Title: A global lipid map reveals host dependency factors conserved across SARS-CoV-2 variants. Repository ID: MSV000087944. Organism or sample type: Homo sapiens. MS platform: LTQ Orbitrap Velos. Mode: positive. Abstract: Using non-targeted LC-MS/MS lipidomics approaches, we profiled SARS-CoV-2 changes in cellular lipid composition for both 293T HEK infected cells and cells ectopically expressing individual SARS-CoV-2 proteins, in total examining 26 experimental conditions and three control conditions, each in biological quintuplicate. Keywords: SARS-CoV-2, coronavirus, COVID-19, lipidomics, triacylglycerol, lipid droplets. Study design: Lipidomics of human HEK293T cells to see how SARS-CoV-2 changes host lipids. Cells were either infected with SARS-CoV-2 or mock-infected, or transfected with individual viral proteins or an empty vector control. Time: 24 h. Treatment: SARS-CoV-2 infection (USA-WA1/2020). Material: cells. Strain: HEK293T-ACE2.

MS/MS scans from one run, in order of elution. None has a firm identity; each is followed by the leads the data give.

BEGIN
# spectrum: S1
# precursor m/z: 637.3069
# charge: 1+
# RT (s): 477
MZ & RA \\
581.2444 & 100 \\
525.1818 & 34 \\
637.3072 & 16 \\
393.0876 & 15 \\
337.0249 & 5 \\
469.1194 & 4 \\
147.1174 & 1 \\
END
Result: Mass differences fit C4H8 to 581.2444. Tentative formulas, best first: C29H49O15+ 0.60. The first would be C29H48O15 as [M+H]+. Assuming C29H49O15+: main product ions: 581.2444 C25H41O15+, 525.1818 C21H33O15+, 393.0876 C11H21O15+, 337.0249 C7H13O15+. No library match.

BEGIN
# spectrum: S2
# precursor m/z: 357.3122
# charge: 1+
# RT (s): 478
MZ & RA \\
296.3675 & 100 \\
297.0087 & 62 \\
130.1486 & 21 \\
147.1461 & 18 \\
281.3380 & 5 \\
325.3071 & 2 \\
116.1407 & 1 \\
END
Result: Composition C20H41N2O3+; not identified further. A better scan would help confirm this. Much of the strong signal is not assigned to this ion.

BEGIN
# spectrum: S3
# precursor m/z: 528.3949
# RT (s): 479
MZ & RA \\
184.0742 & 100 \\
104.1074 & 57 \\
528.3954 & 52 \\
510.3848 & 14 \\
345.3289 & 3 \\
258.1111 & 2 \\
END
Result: Mass differences fit H2O to 510.3848. Low-mass fragments fit 104.1074 C5H14NO+. Often a marker: 104.1074 (choline); isomers are possible. Formula: undetermined. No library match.

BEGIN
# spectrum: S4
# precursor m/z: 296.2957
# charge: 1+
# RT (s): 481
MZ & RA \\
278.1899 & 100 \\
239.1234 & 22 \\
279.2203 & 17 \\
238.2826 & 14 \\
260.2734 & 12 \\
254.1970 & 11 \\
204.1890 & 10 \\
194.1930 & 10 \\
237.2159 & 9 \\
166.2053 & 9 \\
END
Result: Best ion formula, uncertain: C19H38NO+. A better scan would help confirm this. Much of the strong signal is not assigned to this ion.

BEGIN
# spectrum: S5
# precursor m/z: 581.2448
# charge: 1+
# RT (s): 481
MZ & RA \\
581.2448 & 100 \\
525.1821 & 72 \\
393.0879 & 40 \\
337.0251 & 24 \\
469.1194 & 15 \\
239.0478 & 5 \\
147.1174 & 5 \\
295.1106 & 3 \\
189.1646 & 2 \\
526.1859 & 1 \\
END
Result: Mass differences fit C4H8 to 525.1821. Low-mass fragments fit 147.1174 C11H15+. Tentative formulas, best first: C29H43O8P2+ 0.15. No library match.

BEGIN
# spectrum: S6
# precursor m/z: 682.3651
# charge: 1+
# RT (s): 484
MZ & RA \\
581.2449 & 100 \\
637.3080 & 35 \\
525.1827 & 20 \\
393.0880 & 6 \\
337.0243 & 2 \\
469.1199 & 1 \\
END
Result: Mass differences fit C2H7N to 637.3080. Tentative formulas, best first: C31H56NO15+ 0.71; C44H48N3O4+ 0.11. Assuming C31H56NO15+: assigned ions: 637.3080 C29H49O15+, 581.2449 C25H41O15+, 525.1827 C21H33O15+, 393.0880 C11H21O15+. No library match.

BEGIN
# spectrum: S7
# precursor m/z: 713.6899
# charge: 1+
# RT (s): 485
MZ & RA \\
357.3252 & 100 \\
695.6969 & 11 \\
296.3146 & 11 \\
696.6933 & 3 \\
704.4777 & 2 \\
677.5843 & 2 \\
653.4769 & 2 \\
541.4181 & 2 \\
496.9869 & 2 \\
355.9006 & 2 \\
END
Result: Best ion formula, uncertain: C42H89N4O4+. This ion alone may not settle the call. (p = 0.51)

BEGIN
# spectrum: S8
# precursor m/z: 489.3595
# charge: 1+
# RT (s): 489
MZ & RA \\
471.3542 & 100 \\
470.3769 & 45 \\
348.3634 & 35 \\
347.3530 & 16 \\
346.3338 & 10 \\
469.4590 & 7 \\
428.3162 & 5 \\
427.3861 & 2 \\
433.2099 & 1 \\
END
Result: Composition C30H49O5+; not identified further. A better scan would help confirm this.

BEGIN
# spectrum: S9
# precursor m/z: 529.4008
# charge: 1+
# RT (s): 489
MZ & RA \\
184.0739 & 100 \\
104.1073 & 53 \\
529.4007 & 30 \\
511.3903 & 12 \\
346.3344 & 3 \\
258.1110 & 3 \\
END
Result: Mass differences fit H2O to 511.3903. Tentative formulas, best first: C32H53N2O4+ 0.81; C25H58N2O7P+ 0.17. The first would be C32H52N2O4 as [M+H]+. Assuming C32H53N2O4+: fragments: 511.3903 C32H51N2O3+, 104.1073 C5H14NO+. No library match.

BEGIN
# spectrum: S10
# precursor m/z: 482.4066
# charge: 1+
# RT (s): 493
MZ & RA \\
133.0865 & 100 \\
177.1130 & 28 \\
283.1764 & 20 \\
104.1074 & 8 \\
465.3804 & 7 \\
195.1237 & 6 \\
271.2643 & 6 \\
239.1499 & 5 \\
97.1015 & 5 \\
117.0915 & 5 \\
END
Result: Ion C25H56NO7+, likely [M+NH4]+ of C25H52O7; structure open. (p = 0.86).
Chance of each structure for C25H52O7 [M+NH4]+: CCCCCCCCCCCCCOCCOCCOCCOCCOCCOCCO (20%) | CCCCCCCCCCCC(C)OCCOCCOCCOCCOCCOCCO (in silico) (8%) | something else (72%)
Peak formulas, by exact mass: 97.1015 C7H13+ | 117.0915 C6H13O2+ | 195.1237 C8H19O5+ | 239.1499 C10H23O6+ | 283.1764 C12H27O7+ | 465.3804 C25H53O7+ loss of NH3

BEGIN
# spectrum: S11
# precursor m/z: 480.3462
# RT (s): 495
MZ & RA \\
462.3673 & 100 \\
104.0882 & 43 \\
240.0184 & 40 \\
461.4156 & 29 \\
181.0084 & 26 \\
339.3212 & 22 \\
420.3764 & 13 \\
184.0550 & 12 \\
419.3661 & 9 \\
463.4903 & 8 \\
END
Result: Best ion formula, uncertain: C24H51NO6P+. Much of the strong signal is not assigned to this ion.

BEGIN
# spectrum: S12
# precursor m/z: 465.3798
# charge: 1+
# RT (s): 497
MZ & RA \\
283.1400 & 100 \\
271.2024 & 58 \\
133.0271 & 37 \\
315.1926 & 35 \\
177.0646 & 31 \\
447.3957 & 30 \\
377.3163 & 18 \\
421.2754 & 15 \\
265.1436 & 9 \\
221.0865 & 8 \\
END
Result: Composition C25H53O7+; not identified further. A better scan would help confirm this. Much of the strong signal is not assigned to this ion.

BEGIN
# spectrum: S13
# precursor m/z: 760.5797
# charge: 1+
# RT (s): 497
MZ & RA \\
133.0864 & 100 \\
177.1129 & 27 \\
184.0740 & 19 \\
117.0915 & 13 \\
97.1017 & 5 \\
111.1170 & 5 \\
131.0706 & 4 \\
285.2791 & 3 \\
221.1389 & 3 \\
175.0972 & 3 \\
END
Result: Tentatively CCCCCCCCCCCCCCOCCOCCOCCOCCOCCOCCOCCOCCOCCOCCOCCOCCO or a related isomer (C38H78O13, [M+NH4]+). Likely class: Organooxygen compounds. (p = 0.58).
Chance of each structure for C38H78O13 [M+NH4]+: CCCCCCCCCCCCCCOCCOCCOCCOCCOCCOCCOCCOCCOCCOCCOCCOCCO (58%) | something else (42%)
Peak formulas, by exact mass: 97.1017 C7H13+ | 111.1170 C8H15+ | 117.0915 C6H13O2+ | 131.0706 C6H11O3+ | 133.0864 C6H13O3+ | 177.1129 C8H17O4+ | 184.0740 C9H12O4+•

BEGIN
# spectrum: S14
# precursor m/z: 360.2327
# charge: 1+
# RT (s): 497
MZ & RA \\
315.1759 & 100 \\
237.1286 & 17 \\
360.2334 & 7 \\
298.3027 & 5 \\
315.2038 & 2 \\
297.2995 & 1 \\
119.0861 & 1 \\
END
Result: Best ion formula, uncertain: C25H30NO+. (p = 0.78).
Peak formulas, by exact mass: 237.1286 C17H17O+ | 315.1759 C23H23O+ loss of C2H7N | 360.2334 precursor

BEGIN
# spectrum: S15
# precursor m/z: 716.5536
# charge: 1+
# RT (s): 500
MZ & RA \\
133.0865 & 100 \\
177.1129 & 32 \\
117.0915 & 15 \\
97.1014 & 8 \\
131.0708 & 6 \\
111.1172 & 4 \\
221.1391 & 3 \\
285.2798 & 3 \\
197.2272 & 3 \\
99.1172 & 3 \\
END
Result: Tentatively CCCCCCCCCCCCCCOCCOCCOCCOCCOCCOCCOCCOCCOCCOCCOCCO or a related isomer (C36H74O12, [M+NH4]+). Likely class: Organooxygen compounds. (p = 0.52).
Chance of each structure for C36H74O12 [M+NH4]+: CCCCCCCCCCCCCCOCCOCCOCCOCCOCCOCCOCCOCCOCCOCCOCCO (52%) | something else (48%)
Peak formulas, by exact mass: 97.1014 C7H13+ | 111.1172 C8H15+ | 117.0915 C6H13O2+ | 131.0708 C6H11O3+ | 133.0865 C6H13O3+ | 177.1129 C8H17O4+

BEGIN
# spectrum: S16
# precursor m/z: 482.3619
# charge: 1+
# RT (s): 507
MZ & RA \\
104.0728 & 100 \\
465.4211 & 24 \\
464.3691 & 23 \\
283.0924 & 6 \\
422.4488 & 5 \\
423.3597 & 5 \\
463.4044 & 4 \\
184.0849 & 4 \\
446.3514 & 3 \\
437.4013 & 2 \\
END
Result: Best ion formula, uncertain: C24H53NO6P+. Much of the strong signal is not assigned to this ion.

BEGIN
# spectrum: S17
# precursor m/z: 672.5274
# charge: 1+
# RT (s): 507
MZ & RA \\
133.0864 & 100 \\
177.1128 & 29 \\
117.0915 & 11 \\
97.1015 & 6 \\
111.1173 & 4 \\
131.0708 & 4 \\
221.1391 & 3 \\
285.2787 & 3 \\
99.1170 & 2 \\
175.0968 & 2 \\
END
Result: Tentatively CCCCCCCCCCCCCCOCCOCCOCCOCCOCCOCCOCCOCCOCCOCCO or a related isomer (C34H70O11, [M+NH4]+). Likely class: Organooxygen compounds. (p = 0.52).
Chance of each structure for C34H70O11 [M+NH4]+: CCCCCCCCCCCCCCOCCOCCOCCOCCOCCOCCOCCOCCOCCOCCO (49%) | something else (51%)
Peak formulas, by exact mass: 97.1015 C7H13+ | 111.1173 C8H15+ | 117.0915 C6H13O2+ | 133.0864 C6H13O3+ | 177.1128 C8H17O4+

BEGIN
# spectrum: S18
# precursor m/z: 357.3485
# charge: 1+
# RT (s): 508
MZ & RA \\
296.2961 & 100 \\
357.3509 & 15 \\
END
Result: Ion C21H45N2O2+, likely [M+H]+ of C21H44N2O2; structure open. A better scan would help confirm this. (p = 0.79).
Chance of each structure for C21H44N2O2 [M+H]+: 3-(hexadecanoylamino)-N,N-dimethylpropan-1-amine oxide, CCCCCCCCCCCCCCCC(=O)NCCC[N+](C)(C)[O-] (13%) | N-[3-(2-hydroxyethylamino)propyl]hexadecanamide, CCCCCCCCCCCCCCCC(=O)NCCCNCCO (6%) | something else (81%)
Peak formulas, by exact mass: 296.2961 C19H38NO+ loss of C2H7NO | 357.3509 precursor

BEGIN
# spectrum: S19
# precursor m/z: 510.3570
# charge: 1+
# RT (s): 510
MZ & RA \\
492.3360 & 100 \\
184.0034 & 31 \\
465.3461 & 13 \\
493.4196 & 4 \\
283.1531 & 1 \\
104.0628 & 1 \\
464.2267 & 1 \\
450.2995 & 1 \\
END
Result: Best ion formula, uncertain: C25H53NO7P+. Much of the strong signal is not assigned to this ion.

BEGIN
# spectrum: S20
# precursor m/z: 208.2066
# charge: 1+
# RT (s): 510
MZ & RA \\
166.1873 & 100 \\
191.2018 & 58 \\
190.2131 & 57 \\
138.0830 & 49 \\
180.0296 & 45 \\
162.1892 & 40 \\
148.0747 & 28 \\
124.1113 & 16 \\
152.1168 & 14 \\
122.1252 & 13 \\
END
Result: Best ion formula, uncertain: C14H26N+. A better scan would help confirm this. Much of the strong signal is not assigned to this ion.

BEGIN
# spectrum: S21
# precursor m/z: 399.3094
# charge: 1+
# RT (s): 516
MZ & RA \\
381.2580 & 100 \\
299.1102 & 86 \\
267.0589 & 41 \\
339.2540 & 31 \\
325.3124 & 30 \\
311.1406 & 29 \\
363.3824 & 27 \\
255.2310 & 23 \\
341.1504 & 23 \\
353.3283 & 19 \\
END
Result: Composition C21H44NaO5+; not identified further. This ion alone may not settle the call.

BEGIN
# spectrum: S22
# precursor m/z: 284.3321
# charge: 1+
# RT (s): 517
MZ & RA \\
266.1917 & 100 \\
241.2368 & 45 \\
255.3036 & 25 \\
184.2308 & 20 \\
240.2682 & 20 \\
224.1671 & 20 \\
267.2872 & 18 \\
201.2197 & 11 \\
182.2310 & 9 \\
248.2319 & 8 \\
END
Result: Best ion formula, uncertain: C19H42N+. Much of the strong signal is not assigned to this ion.

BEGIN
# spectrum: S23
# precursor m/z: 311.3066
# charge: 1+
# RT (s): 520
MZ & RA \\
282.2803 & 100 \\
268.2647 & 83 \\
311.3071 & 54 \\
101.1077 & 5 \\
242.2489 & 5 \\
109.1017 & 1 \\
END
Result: Ion C19H39N2O+, likely [M+H]+ of C19H38N2O; structure open. (p = 0.85).
Peak formulas, by exact mass: 101.1077 C5H13N2+ | 242.2489 C15H32NO+ loss of C4H7N | 268.2647 C17H34NO+ loss of C2H5N | 282.2803 C18H36NO+ loss of CH3N | 311.3071 precursor

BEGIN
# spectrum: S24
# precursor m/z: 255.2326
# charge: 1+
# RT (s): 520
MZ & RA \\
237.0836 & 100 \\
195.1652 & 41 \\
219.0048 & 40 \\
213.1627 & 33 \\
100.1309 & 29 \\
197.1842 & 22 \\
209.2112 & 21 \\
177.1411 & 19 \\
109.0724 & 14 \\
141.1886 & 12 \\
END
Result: Composition C16H31O2+; not identified further. A better scan would help confirm this. Much of the strong signal is not assigned to this ion.

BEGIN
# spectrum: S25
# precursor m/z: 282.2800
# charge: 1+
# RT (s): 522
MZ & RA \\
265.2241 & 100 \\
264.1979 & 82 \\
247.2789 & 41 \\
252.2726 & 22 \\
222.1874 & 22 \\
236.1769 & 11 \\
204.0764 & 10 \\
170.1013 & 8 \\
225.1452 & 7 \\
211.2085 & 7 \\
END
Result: Best ion formula, uncertain: C18H36NO+. Much of the strong signal is not assigned to this ion.

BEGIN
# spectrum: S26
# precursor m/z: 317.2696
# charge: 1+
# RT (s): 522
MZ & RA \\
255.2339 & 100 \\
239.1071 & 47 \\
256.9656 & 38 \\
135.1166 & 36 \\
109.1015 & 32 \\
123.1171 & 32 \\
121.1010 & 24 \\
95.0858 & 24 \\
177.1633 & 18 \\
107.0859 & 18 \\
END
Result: Ion C18H37O4+, likely [M+H]+ of C18H36O4; structure open. (p = 0.75).
Chance of each structure for C18H36O4 [M+H]+: 9,10-Dihydroxystearic acid, CCCCCCCCC(O)C(O)CCCCCCCC(=O)O (11%) | 2-(2-hydroxyethoxy)ethyl tetradecanoate, CCCCCCCCCCCCCC(=O)OCCOCCO (9%) | 12,18-dihydroxyoctadecanoate, O=C(O)CCCCCCCCCCC(O)CCCCCCO (6%) | 6,7-dihydroxyoctadecanoic acid, CCCCCCCCCCCC(O)C(O)CCCCC(=O)O (5%) | 2-hydroperoxyoctadecanoic acid, CCCCCCCCCCCCCCCCC(OO)C(=O)O (4%) | something else (65%)
Peak formulas, by exact mass: 95.0858 C7H11+ | 107.0859 C8H11+ | 109.1015 C8H13+ | 121.1010 C9H13+ | 123.1171 C9H15+ | 135.1166 C10H15+ | 255.2339 C16H31O2+ loss of C2H6O2

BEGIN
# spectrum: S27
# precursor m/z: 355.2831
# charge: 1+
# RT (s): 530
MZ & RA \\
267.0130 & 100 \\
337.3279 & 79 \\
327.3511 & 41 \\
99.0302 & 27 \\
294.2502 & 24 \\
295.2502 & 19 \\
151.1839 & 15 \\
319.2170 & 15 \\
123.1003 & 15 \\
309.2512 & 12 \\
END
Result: Composition C19H40NaO4+; not identified further. This ion alone may not settle the call. Much of the strong signal is not assigned to this ion.

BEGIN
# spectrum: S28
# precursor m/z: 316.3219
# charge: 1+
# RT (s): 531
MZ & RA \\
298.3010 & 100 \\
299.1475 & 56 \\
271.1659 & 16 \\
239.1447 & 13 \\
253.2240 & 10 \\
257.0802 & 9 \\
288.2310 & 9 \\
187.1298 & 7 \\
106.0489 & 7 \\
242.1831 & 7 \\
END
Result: Best ion formula, uncertain: C19H42NO2+. Much of the strong signal is not assigned to this ion.

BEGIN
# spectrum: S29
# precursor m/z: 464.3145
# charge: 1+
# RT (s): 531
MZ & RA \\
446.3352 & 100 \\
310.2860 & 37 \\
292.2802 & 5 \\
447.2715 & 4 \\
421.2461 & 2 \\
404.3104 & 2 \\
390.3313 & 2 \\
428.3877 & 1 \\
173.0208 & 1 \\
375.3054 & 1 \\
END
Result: Composition C23H47NO6P+; not identified further. A better scan would help confirm this. Much of the strong signal is not assigned to this ion.

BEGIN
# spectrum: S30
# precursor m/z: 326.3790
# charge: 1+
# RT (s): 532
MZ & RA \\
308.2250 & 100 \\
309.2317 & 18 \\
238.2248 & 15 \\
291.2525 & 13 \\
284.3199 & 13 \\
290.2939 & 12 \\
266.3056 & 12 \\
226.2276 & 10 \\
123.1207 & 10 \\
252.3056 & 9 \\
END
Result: Best ion formula, uncertain: C22H48N+. Much of the strong signal is not assigned to this ion.

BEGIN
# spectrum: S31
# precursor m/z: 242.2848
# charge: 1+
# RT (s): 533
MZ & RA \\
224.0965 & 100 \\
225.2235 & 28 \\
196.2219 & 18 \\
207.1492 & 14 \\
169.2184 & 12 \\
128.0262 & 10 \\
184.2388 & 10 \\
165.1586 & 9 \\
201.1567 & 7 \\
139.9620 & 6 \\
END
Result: Best ion formula, uncertain: C16H36N+. Much of the strong signal is not assigned to this ion.

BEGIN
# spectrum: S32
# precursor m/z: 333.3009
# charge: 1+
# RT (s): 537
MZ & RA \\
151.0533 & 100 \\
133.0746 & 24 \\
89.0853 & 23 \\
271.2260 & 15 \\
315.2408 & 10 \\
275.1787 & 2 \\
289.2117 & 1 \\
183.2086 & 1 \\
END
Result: Composition C19H41O4+; not identified further. A better scan would help confirm this.

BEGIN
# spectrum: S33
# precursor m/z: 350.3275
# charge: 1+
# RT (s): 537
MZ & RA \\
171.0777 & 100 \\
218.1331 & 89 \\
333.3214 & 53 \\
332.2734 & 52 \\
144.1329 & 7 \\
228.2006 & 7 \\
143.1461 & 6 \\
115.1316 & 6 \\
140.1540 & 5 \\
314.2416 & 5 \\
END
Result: Best ion formula, uncertain: C19H44NO4+. This ion alone may not settle the call. Much of the strong signal is not assigned to this ion.

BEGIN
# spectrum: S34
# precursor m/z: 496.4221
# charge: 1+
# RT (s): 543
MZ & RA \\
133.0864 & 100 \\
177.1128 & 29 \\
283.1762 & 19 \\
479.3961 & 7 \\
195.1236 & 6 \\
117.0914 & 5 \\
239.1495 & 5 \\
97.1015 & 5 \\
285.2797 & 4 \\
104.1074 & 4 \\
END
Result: Tentatively 3,6,9,12,15,18-Hexaoxadotriacontan-1-ol, CCCCCCCCCCCCCCOCCOCCOCCOCCOCCOCCO or a related isomer (C26H54O7, [M+NH4]+). Likely class: Organooxygen compounds. (p = 0.50).
Chance of each structure for C26H54O7 [M+NH4]+: 3,6,9,12,15,18-Hexaoxadotriacontan-1-ol, CCCCCCCCCCCCCCOCCOCCOCCOCCOCCOCCO (41%) | CCCCCCCCCCCCC(C)OCCOCCOCCOCCOCCOCCO (in silico) (7%) | something else (52%)
Peak formulas, by exact mass: 97.1015 C7H13+ | 117.0914 C6H13O2+ | 195.1236 C8H19O5+ | 239.1495 C10H23O6+ | 283.1762 C12H27O7+ | 479.3961 C26H55O7+ loss of NH3
